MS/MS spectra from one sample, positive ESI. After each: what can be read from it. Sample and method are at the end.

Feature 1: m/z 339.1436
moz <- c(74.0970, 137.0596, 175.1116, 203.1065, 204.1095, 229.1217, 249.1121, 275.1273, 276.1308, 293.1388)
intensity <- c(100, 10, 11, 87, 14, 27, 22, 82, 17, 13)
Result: Ion C17H23O7+, likely [M+H]+ of C17H22O7; structure open. Confidence 0.91. It comes off at 3.3 min.
Peak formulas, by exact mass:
  137.0596 C8H9O2+
  175.1116 C12H15O+
  203.1065 C13H15O2+
  229.1217 C15H17O2+
  249.1121 C14H17O4+ (loss of C3H6O3)
  275.1273 C16H19O4+ (loss of CH2O2 + H2O)
  293.1388 C16H21O5+ (loss of CH2O2)

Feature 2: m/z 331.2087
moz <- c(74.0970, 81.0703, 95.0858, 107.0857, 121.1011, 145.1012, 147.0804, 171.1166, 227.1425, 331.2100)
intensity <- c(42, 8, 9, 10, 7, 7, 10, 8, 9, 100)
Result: Ion formula C15H32NaO6+; adduct and structure open. This ion alone may not settle the call. Confidence 0.95. It comes off at 3.3 min.
Peak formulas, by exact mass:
  81.0703 C6H9+
  95.0858 C7H11+
  107.0857 C8H11+
  331.2100 C15H32NaO6+ precursor

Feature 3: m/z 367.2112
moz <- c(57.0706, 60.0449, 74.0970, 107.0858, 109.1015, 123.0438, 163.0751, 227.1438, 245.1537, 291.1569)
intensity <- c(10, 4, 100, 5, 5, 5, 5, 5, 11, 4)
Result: Ion formula probably C20H31O6+. Some main peaks are unassigned, so the spectrum may be mixed. It comes off at 3.3 min.

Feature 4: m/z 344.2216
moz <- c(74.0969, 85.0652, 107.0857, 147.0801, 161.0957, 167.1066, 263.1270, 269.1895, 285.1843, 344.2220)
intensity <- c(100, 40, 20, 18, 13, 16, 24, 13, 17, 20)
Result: Ion formula probably C21H30NO3+. Confidence 0.79. It comes off at 3.3 min.
Peak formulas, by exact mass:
  74.0969 C4H12N+
  85.0652 C5H9O+
  107.0857 C8H11+
  161.0957 C11H13O+
  167.1066 C10H15O2+
  269.1895 C19H25O+ (loss of C2H5NO2)
  285.1843 C19H25O2+ (loss of C2H5NO)
  344.2220 C21H30NO3+ precursor

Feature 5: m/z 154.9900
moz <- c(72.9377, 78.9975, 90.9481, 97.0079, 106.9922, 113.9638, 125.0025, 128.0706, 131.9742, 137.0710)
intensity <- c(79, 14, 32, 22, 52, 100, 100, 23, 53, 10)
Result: Probably not a sample metabolite as such: iron adduct ion, FeC4H7N2O+. Confidence 0.90. It comes off at 3.3 min.

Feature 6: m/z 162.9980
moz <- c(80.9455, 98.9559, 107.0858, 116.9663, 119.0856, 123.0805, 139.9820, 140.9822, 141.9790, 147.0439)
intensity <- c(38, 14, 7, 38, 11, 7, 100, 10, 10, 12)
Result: Reads as inorganic or metal-containing ion. Confidence 0.80. It comes off at 3.4 min.

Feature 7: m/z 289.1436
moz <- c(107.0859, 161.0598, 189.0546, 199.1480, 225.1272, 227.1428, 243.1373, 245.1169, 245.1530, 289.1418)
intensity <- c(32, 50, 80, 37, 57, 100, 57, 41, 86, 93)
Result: Precursor loses CO2 to 245.1530, CH2O2 + H2O to 225.1272. Fragments with one fitting formula: 107.0859 C8H11+. It comes off at 3.4 min.

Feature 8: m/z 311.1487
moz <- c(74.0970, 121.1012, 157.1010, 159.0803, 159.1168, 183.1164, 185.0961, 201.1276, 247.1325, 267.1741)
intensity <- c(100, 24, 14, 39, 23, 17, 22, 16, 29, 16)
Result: Ion C16H23O6+, likely [M+H]+ of C16H22O6; structure open. Confidence 0.83. It comes off at 3.4 min.
Peak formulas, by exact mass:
  159.0803 C11H11O+
  183.1164 C14H15+
  185.0961 C13H13O+
  201.1276 C14H17O+
  247.1325 C15H19O3+ (loss of CH2O2 + H2O)

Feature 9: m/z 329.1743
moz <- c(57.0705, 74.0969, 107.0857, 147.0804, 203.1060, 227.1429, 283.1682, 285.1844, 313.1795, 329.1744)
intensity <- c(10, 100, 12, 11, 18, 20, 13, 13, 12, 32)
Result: Ion formula C20H25O4+; adduct and structure open. It comes off at 3.5 min.

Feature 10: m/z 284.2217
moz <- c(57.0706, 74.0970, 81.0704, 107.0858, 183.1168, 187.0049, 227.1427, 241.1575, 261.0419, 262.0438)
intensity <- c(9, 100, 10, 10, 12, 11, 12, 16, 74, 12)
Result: Ion formula probably C16H30NO3+. Some main peaks are unassigned, so the spectrum may be mixed. It comes off at 3.5 min.

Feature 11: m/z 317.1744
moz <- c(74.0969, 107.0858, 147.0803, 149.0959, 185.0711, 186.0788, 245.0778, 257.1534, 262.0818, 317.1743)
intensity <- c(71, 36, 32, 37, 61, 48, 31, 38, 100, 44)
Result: Ion formula probably C19H25O4+. Confidence 0.53. It comes off at 3.5 min.
Peak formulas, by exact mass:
  107.0858 C8H11+
  257.1534 C17H21O2+ (loss of C2H4O2)
  317.1743 C19H25O4+ precursor

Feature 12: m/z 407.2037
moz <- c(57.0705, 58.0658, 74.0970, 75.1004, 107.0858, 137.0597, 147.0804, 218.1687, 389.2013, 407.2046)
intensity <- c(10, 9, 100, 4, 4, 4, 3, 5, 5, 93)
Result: Ion formula probably C20H32NaO7+. This scan alone may not settle the call. Some main peaks are unassigned, so the spectrum may be mixed. It comes off at 3.6 min.

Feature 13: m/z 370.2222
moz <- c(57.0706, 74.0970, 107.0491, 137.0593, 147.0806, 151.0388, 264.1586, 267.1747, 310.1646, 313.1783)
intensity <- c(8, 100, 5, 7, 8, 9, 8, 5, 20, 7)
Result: Ion formula probably C19H32NO6+. Confidence 0.65. It comes off at 3.6 min.
Peak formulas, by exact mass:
  57.0706 C4H9+
  107.0491 C7H7O+
  137.0593 C8H9O2+
  151.0388 C8H7O3+
  310.1646 C16H24NO5+ (loss of C3H8O)

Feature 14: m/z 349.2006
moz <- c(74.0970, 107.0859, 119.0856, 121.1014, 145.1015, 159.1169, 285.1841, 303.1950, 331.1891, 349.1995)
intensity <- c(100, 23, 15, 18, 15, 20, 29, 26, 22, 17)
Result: Ion C20H29O5+, likely [M+H]+ of C20H28O5; structure open. Confidence 0.94. It comes off at 3.6 min.
Peak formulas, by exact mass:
  107.0859 C8H11+
  119.0856 C9H11+
  303.1950 C19H27O3+ (loss of CH2O2)
  349.1995 C20H29O5+ precursor

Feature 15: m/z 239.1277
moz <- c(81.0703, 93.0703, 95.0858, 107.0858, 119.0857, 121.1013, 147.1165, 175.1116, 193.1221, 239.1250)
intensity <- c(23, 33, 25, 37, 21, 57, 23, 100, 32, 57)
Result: Precursor loses CH2O2 to 193.1221, CH2O2 + H2O to 175.1116, C5H8O4 to 107.0858, C6H10O4 to 93.0703. Fragments with one fitting formula: 119.0857 C9H11+, 107.0858 C8H11+, 95.0858 C7H11+, 93.0703 C7H9+, 81.0703 C6H9+. It comes off at 3.6 min.

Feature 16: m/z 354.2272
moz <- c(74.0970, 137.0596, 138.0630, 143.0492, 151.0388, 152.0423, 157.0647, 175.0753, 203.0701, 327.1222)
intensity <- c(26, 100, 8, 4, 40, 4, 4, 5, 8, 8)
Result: Ion formula probably C19H32NO5+. Confidence 0.79. It comes off at 3.6 min.
Peak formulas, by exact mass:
  137.0596 C8H9O2+
  143.0492 C10H7O+
  151.0388 C8H7O3+
  175.0753 C11H11O2+

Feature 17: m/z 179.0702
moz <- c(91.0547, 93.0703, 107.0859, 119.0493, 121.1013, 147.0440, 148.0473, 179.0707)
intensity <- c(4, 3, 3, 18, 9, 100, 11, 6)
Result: [M+H]+ of C10H10O3; probably Methyl 4-hydroxycinnamate, COC(=O)C=Cc1ccc(O)cc1 or a near isomer. Class: Cinnamic acids and derivatives. Confidence 0.73. It comes off at 3.7 min.
Chance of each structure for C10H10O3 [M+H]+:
  Methyl 4-hydroxycinnamate, COC(=O)C=Cc1ccc(O)cc1, p=0.32
  methyl (2E)-3-(3-hydroxyphenyl)acrylate, COC(=O)C=Cc1cccc(O)c1, p=0.04
  none of these, p=0.64
Peak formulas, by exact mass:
  91.0547 C7H7+ (loss of C3H4O3)
  119.0493 C8H7O+ (loss of C2H4O2)
  147.0440 C9H7O2+ (loss of CH4O)
  179.0707 C10H11O3+ precursor

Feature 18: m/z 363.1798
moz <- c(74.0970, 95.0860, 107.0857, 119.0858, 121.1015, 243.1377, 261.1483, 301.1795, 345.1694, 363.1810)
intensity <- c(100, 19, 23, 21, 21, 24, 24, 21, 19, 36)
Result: Ion formula C20H27O6+; adduct and structure open. Confidence 1.00. It comes off at 3.7 min.
Peak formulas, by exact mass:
  95.0860 C7H11+
  107.0857 C8H11+
  119.0858 C9H11+
  243.1377 C16H19O2+
  261.1483 C16H21O3+
  301.1795 C19H25O3+ (loss of CH2O3)
  345.1694 C20H25O5+ (loss of H2O)
  363.1810 C20H27O6+ precursor

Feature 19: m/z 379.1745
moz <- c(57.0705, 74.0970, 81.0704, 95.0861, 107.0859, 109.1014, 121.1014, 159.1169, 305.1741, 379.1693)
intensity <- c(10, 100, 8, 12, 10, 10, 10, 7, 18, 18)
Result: Ion C20H27O7+, likely [M+H]+ of C20H26O7; structure open. Some main peaks are unassigned, so the spectrum may be mixed. It comes off at 3.7 min.

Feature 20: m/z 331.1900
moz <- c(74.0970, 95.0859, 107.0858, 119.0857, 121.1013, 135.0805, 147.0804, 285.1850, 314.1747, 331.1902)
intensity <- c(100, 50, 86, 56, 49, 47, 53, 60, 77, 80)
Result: Ion formula C20H27O4+; adduct and structure open. Confidence 1.00. It comes off at 3.7 min.
Peak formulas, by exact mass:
  95.0859 C7H11+
  107.0858 C8H11+
  119.0857 C9H11+
  135.0805 C9H11O+
  285.1850 C19H25O2+ (loss of CH2O2)
  331.1902 C20H27O4+ precursor

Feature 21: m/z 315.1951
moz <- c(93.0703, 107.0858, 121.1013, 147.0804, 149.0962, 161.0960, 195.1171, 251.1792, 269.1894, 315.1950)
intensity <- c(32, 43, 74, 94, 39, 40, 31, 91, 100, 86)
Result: Ion C20H27O3+, likely [M+H]+ of C20H26O3; structure open. Class: Prenol lipids. Confidence 0.72. It comes off at 3.8 min.
Peak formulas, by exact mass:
  93.0703 C7H9+
  107.0858 C8H11+
  161.0960 C11H13O+
  195.1171 C15H15+
  251.1792 C19H23+ (loss of CH2O2 + H2O)
  269.1894 C19H25O+ (loss of CH2O2)
  315.1950 C20H27O3+ precursor

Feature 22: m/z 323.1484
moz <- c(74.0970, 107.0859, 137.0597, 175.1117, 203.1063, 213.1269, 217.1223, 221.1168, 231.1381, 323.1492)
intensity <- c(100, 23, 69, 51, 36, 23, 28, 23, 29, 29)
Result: Ion C17H23O6+, likely [M+H]+ of C17H22O6; structure open. Confidence 0.85. It comes off at 3.8 min.
Chance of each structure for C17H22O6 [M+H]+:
  CC(C)(C)C12CC3OC(=O)C4(CCCC34C13COC(=O)C3O)O2, p=0.07
  CC1CCC23C4C(=O)OC2(OC2OC(=O)C4C2(C)C3(C)C)C1O, p=0.03
  none of these, p=0.90
Peak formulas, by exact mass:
  107.0859 C8H11+
  137.0597 C8H9O2+
  175.1117 C12H15O+
  203.1063 C13H15O2+
  213.1269 C15H17O+
  217.1223 C14H17O2+
  221.1168 C13H17O3+
  231.1381 C15H19O2+ (loss of C2H4O4)
  323.1492 C17H23O6+ precursor

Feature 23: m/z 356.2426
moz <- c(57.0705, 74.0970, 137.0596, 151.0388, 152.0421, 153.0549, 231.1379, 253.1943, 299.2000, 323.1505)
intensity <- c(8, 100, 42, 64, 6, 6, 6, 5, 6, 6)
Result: Ion formula probably C19H34NO5+. This scan alone may not settle the call. Confidence 0.82. It comes off at 3.8 min.
Peak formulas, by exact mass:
  57.0705 C4H9+
  137.0596 C8H9O2+
  151.0388 C8H7O3+
  153.0549 C8H9O3+

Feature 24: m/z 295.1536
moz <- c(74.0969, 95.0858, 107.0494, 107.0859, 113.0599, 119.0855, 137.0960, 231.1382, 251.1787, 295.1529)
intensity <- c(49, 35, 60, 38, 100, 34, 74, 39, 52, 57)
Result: Ion C16H23O5+, likely [M+H]+ of C16H22O5; structure open. Confidence 0.84. It comes off at 3.8 min.
Chance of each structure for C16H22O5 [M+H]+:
  Oidiolactone e, CC1(C(=O)O)CCCC2(C)C3CC(=O)OCC3(O)C=CC12, p=0.07
  CC1=C(C=O)OC2OC3(C)CCC4C(C)CCC1C24OO3, p=0.04
  none of these, p=0.89
Peak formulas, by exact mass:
  95.0858 C7H11+
  107.0494 C7H7O+
  107.0859 C8H11+
  113.0599 C6H9O2+
  119.0855 C9H11+
  137.0960 C9H13O+
  231.1382 C15H19O2+ (loss of CH2O2 + H2O)
  295.1529 C16H23O5+ precursor

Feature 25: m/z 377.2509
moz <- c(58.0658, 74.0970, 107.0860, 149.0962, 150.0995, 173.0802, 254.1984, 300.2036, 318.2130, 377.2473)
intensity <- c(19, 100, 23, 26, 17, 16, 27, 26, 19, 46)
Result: Ion formula probably C22H34NO4+. The selected precursor is its M+1 isotope peak. Confidence 0.88. It comes off at 3.8 min.

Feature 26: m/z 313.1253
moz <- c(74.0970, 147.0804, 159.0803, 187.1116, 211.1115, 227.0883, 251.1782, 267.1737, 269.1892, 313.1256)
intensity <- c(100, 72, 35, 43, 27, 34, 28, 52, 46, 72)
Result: Ion formula probably C13H22NaO7+. This ion alone may not settle the call. It comes off at 3.8 min.

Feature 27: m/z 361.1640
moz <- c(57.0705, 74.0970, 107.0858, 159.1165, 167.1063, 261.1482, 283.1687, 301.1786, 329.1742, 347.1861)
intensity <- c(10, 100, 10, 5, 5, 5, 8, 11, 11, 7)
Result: Ion formula probably C20H25O6+. Some main peaks are unassigned, so the spectrum may be mixed. It comes off at 3.8 min.

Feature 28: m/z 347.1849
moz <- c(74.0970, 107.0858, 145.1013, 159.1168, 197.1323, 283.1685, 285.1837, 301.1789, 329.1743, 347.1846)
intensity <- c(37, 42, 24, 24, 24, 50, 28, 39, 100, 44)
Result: Ion C20H27O5+, likely [M+H]+ of C20H26O5; structure open. Confidence 0.84. It comes off at 3.8 min.
Peak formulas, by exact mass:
  107.0858 C8H11+
  197.1323 C15H17+
  329.1743 C20H25O4+ (loss of H2O)
  347.1846 C20H27O5+ precursor

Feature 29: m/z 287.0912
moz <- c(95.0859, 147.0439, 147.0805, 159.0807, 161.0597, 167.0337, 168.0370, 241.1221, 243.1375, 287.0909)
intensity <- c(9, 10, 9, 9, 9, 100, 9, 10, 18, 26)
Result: [M+H]+ of C16H14O5; probably Sakuranetin, COc1cc(O)c2c(c1)OC(c1ccc(O)cc1)CC2=O or a near isomer. Confidence 0.80. It comes off at 3.8 min.
Chance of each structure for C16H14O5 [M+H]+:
  Sakuranetin, COc1cc(O)c2c(c1)OC(c1ccc(O)cc1)CC2=O, p=0.16
  COc1cc(O)cc2c1C(=O)CC(c1ccc(O)cc1)O2, p=0.10
  Poriol, Cc1c(O)cc2c(c1O)C(=O)CC(c1ccc(O)cc1)O2, p=0.06
  Helichrysetin, COc1cc(O)cc(O)c1C(=O)C=Cc1ccc(O)cc1, p=0.06
  none of these, p=0.62
Peak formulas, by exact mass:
  147.0439 C9H7O2+
  159.0807 C11H11O+
  161.0597 C10H9O2+
  167.0337 C8H7O4+
  287.0909 C16H15O5+ precursor

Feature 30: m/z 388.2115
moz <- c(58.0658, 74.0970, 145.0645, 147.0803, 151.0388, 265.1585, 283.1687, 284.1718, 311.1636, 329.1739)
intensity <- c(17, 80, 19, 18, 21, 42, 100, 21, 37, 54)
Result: Ion formula probably C22H30NO5+. Confidence 0.59. It comes off at 3.8 min.
Peak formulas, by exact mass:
  58.0658 C3H8N+
  74.0970 C4H12N+
  145.0645 C10H9O+
  151.0388 C8H7O3+
  265.1585 C19H21O+
  283.1687 C19H23O2+
  311.1636 C20H23O3+ (loss of C2H7NO2)

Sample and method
Source given for the study: environmental samples
Mass spectrometer: Q Exactive HF
Preparation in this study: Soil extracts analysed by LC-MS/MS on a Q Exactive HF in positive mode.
Material: forest soil
Method: positive mode LC-MS/MS, Q Exactive HF
Setting: forest
Data set: Tuebingen Forest Soil Meta-Metabolome
